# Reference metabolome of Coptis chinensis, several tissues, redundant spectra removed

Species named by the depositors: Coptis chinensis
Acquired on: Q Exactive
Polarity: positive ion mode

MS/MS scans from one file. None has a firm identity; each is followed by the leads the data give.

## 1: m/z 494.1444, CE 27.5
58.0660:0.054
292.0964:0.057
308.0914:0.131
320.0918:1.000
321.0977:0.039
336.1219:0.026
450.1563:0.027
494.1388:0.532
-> Ranked ion formulas (unconfirmed): C26H24NO9+ 0.70. Under C26H24NO9+: peaks explained: 320.0918 C19H14NO4+, 308.0914 C18H14NO4+, 292.0964 C18H14NO3+, 58.0660 C3H8N+. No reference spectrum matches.

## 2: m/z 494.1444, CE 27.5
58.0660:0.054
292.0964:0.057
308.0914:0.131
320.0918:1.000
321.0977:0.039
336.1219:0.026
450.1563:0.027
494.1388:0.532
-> Ranked ion formulas (unconfirmed): C26H24NO9+ 0.70. Under C26H24NO9+: assigned ions: 320.0918 C19H14NO4+, 308.0914 C18H14NO4+, 292.0964 C18H14NO3+, 58.0660 C3H8N+. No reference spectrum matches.

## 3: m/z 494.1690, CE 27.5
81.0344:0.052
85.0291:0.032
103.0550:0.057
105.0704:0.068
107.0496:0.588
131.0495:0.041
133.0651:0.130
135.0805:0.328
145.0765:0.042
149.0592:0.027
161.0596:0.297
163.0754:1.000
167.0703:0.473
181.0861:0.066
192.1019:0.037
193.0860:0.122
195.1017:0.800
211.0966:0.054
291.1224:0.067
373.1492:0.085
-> Ranked ion formulas (unconfirmed): C20H32NO11S+ 0.63. If right, neutral C20H28O11S, [M+NH4]+. Under C20H32NO11S+: fragment formulas: 373.1492 C17H25O9+, 291.1224 C16H19O5+, 211.0966 C11H15O4+, 195.1017 C11H15O3+, 193.0860 C11H13O3+, 181.0861 C10H13O3+, 167.0703 C9H11O3+, 163.0754 C10H11O2+, 161.0596 C10H9O2+, 135.0805 C9H11O+, 133.0651 C9H9O+, 131.0495 C9H7O+, 107.0496 C7H7O+, 105.0704 C8H9+, 103.0550 C8H7+, 81.0344 C5H5O+. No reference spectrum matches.

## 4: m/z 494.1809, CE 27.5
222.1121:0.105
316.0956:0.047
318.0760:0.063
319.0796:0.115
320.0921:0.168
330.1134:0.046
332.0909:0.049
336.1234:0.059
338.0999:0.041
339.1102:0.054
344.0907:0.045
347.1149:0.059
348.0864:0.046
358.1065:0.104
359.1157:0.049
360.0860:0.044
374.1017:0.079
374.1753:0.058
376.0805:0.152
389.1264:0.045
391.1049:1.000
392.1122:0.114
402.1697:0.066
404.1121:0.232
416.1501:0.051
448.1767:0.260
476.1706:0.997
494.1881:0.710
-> Mass differences fit H2O to 476.1706, CH2O2 to 448.1767. Ranked ion formulas (unconfirmed): C27H28NO8+ 0.87; C19H32N3O10S+ 0.13. Under C27H28NO8+: peaks explained: 476.1706 C27H26NO7+, 448.1767 C26H26NO6+, 416.1501 C25H22NO5+, 404.1121 C23H18NO6+, 402.1697 C25H24NO4+, 392.1122 C22H18NO6+, 376.0805 C21H14NO6+, 374.1753 C24H24NO3+, 374.1017 C22H16NO5+, 360.0860 C21H14NO5+, 358.1065 C22H16NO4+, 348.0864 C20H14NO5+, 344.0907 C21H14NO4+, 336.1234 C20H18NO4+, 332.0909 C20H14NO4+, 330.1134 C21H16NO3+, 320.0921 C19H14NO4+, 318.0760 C19H12NO4+, 222.1121 C12H16NO3+. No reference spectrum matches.

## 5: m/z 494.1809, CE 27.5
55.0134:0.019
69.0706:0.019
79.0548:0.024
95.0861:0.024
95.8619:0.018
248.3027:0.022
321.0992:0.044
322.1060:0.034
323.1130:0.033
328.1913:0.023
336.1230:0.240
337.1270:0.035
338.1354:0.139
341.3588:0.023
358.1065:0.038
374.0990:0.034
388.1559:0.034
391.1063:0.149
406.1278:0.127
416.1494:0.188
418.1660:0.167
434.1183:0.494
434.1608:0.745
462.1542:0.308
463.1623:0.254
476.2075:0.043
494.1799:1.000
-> Mass differences fit CH4O to 462.1542, C2H4O2 to 434.1608. No formula scored well. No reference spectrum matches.

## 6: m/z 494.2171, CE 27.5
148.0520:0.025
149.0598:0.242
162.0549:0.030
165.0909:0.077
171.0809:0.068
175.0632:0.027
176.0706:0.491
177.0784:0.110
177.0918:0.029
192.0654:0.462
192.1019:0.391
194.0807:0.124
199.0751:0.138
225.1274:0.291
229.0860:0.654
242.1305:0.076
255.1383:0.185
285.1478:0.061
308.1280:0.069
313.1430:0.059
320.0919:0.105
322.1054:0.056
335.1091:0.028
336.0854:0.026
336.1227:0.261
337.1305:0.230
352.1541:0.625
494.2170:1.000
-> Likely formula C28H31NO7 ([M+H]+, ion C28H32NO7+).
Peak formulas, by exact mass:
  494.2170 C28H32NO7+ precursor
  352.1541 C21H22NO4+
  337.1305 C20H19NO4+•
  336.1227 C20H18NO4+
  320.0919 C19H14NO4+
  313.1430 C19H21O4+
  308.1280 C19H18NO3+
  285.1478 C18H21O3+
  255.1383 C17H19O2+
  242.1305 C16H18O2+•
  229.0860 C14H13O3+
  225.1274 C16H17O+
  199.0751 C13H11O2+
  194.0807 C10H12NO3+
  192.1019 C11H14NO2+
  192.0654 C10H10NO3+
  177.0918 C11H13O2+
  177.0784 C10H11NO2+•
  176.0706 C10H10NO2+
  171.0809 C12H11O+
  165.0909 C10H13O2+
  162.0549 C9H8NO2+
  149.0598 C9H9O2+

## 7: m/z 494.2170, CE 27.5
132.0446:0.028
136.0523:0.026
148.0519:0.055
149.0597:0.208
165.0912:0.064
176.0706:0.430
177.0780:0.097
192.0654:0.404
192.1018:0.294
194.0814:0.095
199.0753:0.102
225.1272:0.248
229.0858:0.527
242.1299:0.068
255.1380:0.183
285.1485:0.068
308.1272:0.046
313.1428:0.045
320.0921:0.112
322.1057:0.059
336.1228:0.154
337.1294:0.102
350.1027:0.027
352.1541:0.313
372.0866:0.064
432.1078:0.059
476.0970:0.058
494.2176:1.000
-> Likely formula C28H31NO7 ([M+H]+, ion C28H32NO7+).
Peak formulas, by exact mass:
  494.2176 C28H32NO7+ precursor
  352.1541 C21H22NO4+
  350.1027 C20H16NO5+
  337.1294 C17H21O7+
  336.1228 C20H18NO4+
  322.1057 C16H18O7+•
  320.0921 C19H14NO4+
  313.1428 C19H21O4+
  308.1272 C19H18NO3+
  285.1485 C18H21O3+
  255.1380 C17H19O2+
  242.1299 C16H18O2+•
  229.0858 C14H13O3+
  225.1272 C16H17O+
  199.0753 C13H11O2+
  194.0814 C10H12NO3+
  192.1018 C11H14NO2+
  192.0654 C10H10NO3+
  177.0780 C10H11NO2+•
  176.0706 C10H10NO2+
  165.0912 C10H13O2+
  149.0597 C9H9O2+
  148.0519 C9H8O2+•
  132.0446 C8H6NO+

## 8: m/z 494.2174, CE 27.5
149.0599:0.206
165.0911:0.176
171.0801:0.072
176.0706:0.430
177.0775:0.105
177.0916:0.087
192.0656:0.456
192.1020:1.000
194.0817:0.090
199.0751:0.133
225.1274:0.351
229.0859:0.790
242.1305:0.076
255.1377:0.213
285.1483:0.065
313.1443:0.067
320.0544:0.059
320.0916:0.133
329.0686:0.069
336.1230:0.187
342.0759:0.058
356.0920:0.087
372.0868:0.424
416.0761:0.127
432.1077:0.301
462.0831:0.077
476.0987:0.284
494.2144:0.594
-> Ranked ion formulas (unconfirmed): C28H32NO7+ 0.49. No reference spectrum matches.
